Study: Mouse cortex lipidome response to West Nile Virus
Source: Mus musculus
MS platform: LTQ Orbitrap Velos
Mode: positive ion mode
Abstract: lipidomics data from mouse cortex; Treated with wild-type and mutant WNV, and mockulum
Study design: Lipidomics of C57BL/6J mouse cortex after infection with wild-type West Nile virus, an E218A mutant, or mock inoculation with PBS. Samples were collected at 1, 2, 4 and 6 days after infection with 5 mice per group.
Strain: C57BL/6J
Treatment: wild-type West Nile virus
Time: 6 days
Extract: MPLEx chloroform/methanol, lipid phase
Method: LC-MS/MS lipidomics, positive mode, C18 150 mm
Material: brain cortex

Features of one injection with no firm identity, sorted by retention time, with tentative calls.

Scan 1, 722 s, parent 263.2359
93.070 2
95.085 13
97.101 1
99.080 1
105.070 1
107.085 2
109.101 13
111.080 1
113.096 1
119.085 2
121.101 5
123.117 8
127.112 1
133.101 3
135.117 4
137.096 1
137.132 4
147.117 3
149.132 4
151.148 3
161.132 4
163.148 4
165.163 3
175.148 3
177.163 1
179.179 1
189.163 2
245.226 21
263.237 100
Ion formula C18H31O+; adduct and structure open.
Peaks:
  263.237 precursor
  245.226 C18H29+ (loss of H2O)
  189.163 C14H21+ (loss of C4H10O)
  179.179 C13H23+ (loss of C5H8O)
  177.163 C13H21+ (loss of C5H10O)
  175.148 C13H19+ (loss of C5H12O)
  165.163 C12H21+ (loss of C6H10O)
  163.148 C12H19+
  161.132 C12H17+
  151.148 C11H19+
  149.132 C11H17+
  147.117 C11H15+
  137.132 C10H17+
  137.096 C9H13O+
  135.117 C10H15+
  133.101 C10H13+
  127.112 C8H15O+
  123.117 C9H15+
  121.101 C9H13+
  119.085 C9H11+
  113.096 C7H13O+
  111.080 C7H11O+
  109.101 C8H13+
  107.085 C8H11+
  105.070 C8H9+
  99.080 C6H11O+
  97.101 C7H13+
  95.085 C7H11+
  93.070 C7H9+

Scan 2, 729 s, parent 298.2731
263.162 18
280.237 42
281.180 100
Best ion formula, uncertain: C18H36NO2+. Much of the strong signal is not assigned to this ion.

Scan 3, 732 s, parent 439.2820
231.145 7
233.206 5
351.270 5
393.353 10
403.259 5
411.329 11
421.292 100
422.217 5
Best ion formula, uncertain: C28H39O4+. A better scan would help confirm this. Much of the strong signal is not assigned to this ion.

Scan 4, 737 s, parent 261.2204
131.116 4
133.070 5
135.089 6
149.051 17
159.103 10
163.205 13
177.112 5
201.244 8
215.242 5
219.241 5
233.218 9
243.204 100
Ion formula C18H29O+; adduct and structure open. A better scan would help confirm this. Much of the strong signal is not assigned to this ion.

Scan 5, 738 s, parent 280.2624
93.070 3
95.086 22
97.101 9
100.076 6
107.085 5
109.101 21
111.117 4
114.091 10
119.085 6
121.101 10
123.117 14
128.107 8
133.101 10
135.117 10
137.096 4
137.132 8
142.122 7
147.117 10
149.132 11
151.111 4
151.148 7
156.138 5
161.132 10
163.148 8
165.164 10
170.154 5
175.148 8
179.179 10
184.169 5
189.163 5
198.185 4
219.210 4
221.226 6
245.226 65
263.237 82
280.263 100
Tentatively the lipid FA 18:2 amide (C18H33NO, [M+H]+).
Peaks:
  280.263 precursor
  263.237 C18H31O+ (loss of NH3)
  245.226 C18H29+ (loss of H2O + NH3)
  221.226 C16H29+ (loss of C2H5NO)
  219.210 C16H27+ (loss of C2H7NO)
  198.185 C12H24NO+ (loss of C6H10)
  184.169 C11H22NO+ (loss of C7H12)
  179.179 C13H23+
  170.154 C10H20NO+
  165.164 C12H21+
  163.148 C12H19+
  156.138 C9H18NO+
  151.148 C11H19+
  151.111 C10H15O+
  149.132 C11H17+
  147.117 C11H15+
  142.122 C8H16NO+
  137.132 C10H17+
  137.096 C9H13O+
  135.117 C10H15+
  133.101 C10H13+
  128.107 C7H14NO+
  123.117 C9H15+
  121.101 C9H13+
  119.085 C9H11+
  114.091 C6H12NO+
  111.117 C8H15+
  109.101 C8H13+
  107.085 C8H11+
  100.076 C5H10NO+
  97.101 C7H13+
  95.086 C7H11+
  93.070 C7H9+

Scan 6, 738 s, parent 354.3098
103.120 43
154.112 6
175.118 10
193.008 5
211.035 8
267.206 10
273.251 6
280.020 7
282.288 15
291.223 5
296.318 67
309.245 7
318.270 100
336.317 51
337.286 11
Likely siloxane background ion. A better scan would help confirm this.

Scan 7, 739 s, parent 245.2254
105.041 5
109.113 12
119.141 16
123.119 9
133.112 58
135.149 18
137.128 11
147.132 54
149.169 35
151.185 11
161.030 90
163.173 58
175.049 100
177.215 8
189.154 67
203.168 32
Ion formula C18H29+; adduct and structure open. A better scan would help confirm this. Much of the strong signal is not assigned to this ion.

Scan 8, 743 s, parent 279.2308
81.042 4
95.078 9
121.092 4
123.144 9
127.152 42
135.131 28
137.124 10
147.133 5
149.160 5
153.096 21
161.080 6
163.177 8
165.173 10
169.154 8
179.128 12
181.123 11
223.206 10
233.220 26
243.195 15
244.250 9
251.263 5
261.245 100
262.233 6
Ion formula C18H31O2+; adduct and structure open. A better scan would help confirm this. Much of the strong signal is not assigned to this ion.

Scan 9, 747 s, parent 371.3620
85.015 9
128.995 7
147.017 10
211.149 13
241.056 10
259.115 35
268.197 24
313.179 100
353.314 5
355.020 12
Best ion formula, uncertain: C22H47N2O2+. A better scan would help confirm this. Much of the strong signal is not assigned to this ion.

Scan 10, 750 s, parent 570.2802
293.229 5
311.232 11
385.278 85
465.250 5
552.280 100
Ion formula C28H45NO9P+; adduct and structure open. A better scan would help confirm this. Much of the strong signal is not assigned to this ion.

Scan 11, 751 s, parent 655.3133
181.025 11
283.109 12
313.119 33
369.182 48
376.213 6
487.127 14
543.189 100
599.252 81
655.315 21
Neutral losses: C4H8 to 599.252. Ranked ion formulas (unconfirmed): C40H44N2NaO5+ 0.19.

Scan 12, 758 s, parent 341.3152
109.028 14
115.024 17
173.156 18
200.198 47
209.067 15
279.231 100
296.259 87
Best ion formula, uncertain: C20H41N2O2+. A better scan would help confirm this.

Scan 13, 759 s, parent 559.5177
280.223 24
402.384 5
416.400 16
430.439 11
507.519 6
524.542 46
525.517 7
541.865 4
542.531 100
Likely inorganic or metal-containing ion.

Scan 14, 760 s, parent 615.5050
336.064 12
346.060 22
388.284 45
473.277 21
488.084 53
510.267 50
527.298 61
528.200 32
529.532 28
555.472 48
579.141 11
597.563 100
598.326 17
Best ion formula, uncertain: C36H68N2NaO4+. Another ion of the same compound would help confirm this.

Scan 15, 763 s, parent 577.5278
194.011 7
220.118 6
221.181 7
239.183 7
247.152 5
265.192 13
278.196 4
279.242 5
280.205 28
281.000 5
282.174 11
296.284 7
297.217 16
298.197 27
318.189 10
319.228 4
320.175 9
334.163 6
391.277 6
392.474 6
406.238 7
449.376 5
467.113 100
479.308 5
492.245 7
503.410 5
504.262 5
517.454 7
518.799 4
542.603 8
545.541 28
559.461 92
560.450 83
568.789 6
Best ion formula, uncertain: C36H69N2O3+. Another ion of the same compound would help confirm this. Much of the strong signal is not assigned to this ion.

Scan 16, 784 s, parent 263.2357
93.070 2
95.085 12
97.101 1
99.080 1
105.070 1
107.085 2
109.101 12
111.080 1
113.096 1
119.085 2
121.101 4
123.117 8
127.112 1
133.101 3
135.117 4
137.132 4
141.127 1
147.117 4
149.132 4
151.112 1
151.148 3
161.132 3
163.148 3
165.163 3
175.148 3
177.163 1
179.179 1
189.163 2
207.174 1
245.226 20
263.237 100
Ion formula C18H31O+; adduct and structure open.
Peaks:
  263.237 precursor
  245.226 C18H29+ (loss of H2O)
  207.174 C14H23O+ (loss of C4H8)
  189.163 C14H21+ (loss of C4H10O)
  179.179 C13H23+ (loss of C5H8O)
  177.163 C13H21+ (loss of C5H10O)
  175.148 C13H19+ (loss of C5H12O)
  165.163 C12H21+ (loss of C6H10O)
  163.148 C12H19+
  161.132 C12H17+
  151.148 C11H19+
  151.112 C10H15O+
  149.132 C11H17+
  147.117 C11H15+
  141.127 C9H17O+
  137.132 C10H17+
  135.117 C10H15+
  133.101 C10H13+
  127.112 C8H15O+
  123.117 C9H15+
  121.101 C9H13+
  119.085 C9H11+
  113.096 C7H13O+
  111.080 C7H11O+
  109.101 C8H13+
  107.085 C8H11+
  105.070 C8H9+
  99.080 C6H11O+
  97.101 C7H13+
  95.085 C7H11+
  93.070 C7H9+
